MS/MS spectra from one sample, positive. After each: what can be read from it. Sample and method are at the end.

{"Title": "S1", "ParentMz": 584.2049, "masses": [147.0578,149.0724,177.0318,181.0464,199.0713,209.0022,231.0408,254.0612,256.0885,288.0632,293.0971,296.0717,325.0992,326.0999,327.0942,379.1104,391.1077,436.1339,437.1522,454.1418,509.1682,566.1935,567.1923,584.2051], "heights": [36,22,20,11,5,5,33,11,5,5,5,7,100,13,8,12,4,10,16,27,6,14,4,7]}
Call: Losses from the precursor: H2O to 566.1935. Assigned ions: 566.1935 C21H36N5O9S2+, 509.1682 C19H33N4O8S2+, 147.0578 C5H11N2OS+. Best ion formula, uncertain: C21H38N5O10S2+. Retention time: 103 s.

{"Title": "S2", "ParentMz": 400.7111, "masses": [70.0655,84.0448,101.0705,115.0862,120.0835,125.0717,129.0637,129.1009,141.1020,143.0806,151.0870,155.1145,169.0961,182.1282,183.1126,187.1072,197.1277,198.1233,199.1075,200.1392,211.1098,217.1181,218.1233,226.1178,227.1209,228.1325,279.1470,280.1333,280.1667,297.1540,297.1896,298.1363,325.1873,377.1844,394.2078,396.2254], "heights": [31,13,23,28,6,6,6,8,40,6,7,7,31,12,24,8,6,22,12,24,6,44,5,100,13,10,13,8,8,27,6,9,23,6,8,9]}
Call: Small ions: 141.1020 C7H13N2O+, 115.0862 C5H11N2O+, 101.0705 C4H9N2O+, 84.0448 C4H6NO+, 70.0655 C4H8N+. Retention time: 151 s.

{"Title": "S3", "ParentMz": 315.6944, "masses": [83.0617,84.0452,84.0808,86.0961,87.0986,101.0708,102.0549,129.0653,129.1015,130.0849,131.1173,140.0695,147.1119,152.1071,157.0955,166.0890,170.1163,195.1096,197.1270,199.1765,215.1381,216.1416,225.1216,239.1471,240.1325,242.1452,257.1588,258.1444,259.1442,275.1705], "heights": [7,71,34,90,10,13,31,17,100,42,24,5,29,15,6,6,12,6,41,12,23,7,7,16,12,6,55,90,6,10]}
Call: Small ions: 102.0549 C4H8NO2+, 101.0708 C4H9N2O+, 86.0961 C5H12N+, 84.0808 C5H10N+. Retention time: 77 s.

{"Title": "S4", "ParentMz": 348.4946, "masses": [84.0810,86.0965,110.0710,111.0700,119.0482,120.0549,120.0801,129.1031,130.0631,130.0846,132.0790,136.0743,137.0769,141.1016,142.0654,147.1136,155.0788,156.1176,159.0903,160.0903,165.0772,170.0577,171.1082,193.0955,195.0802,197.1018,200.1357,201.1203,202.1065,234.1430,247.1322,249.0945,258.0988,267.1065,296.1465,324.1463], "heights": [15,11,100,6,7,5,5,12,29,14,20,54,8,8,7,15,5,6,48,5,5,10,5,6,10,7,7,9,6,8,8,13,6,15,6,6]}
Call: Small ions: 141.1016 C7H13N2O+, 86.0965 C5H12N+, 84.0810 C5H10N+. Retention time: 146 s.

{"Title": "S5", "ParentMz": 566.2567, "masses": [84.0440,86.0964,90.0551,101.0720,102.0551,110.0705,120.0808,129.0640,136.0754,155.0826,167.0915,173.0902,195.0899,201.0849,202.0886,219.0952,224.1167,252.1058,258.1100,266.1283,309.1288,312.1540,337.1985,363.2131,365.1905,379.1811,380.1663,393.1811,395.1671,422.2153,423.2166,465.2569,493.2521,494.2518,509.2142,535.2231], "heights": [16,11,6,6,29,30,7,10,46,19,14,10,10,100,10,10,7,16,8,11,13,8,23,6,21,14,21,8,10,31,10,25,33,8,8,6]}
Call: Main product ions: 252.1058 C9H18NO7+, 201.0849 C8H13N2O4+, 136.0754 C8H10NO+, 110.0705 C5H8N3+, 102.0551 C4H8NO2+, 84.0440 C4H6NO+. Best ion formula, uncertain: C24H36N7O9+. Retention time: 150 s.

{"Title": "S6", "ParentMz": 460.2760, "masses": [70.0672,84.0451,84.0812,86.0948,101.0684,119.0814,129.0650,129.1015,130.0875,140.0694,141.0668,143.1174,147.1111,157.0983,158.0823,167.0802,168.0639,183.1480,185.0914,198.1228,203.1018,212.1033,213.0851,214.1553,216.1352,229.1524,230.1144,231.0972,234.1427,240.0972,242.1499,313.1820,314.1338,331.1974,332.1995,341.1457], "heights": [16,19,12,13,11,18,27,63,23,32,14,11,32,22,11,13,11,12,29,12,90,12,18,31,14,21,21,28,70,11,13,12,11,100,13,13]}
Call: C20H38N5O7+; most likely C20H37N5O7 as [M+H]+. No structure assigned. A better scan would help confirm this. Retention time: 137 s.

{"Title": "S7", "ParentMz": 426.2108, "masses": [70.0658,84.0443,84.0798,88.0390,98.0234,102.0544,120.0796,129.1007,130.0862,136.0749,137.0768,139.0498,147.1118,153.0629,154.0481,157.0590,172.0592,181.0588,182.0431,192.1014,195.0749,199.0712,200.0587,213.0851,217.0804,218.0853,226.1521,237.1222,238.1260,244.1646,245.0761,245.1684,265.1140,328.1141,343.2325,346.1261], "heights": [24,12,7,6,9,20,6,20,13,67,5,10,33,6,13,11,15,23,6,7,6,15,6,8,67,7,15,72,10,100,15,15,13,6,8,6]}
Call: Small ions: 157.0590 C6H9N2O3+, 147.1118 C6H15N2O2+, 130.0862 C6H12NO2+, 102.0544 C4H8NO2+, 84.0443 C4H6NO+. Retention time: 149 s.

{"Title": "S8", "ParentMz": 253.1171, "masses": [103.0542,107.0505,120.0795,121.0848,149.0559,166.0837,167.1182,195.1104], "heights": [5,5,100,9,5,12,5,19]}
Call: Assigned ions: 120.0795 C8H10N+, 103.0542 C8H7+. Tentatively Ser-phe, NC(CO)C(=O)NC(Cc1ccccc1)C(=O)O or a related isomer (C12H16N2O4, [M+H]+). Retention time: 51 s.
Chance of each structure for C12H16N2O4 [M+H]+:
  66% Ser-phe, NC(CO)C(=O)NC(Cc1ccccc1)C(=O)O
  34% none of these

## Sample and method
Species: Mus musculus
Acquired on: impact
Sample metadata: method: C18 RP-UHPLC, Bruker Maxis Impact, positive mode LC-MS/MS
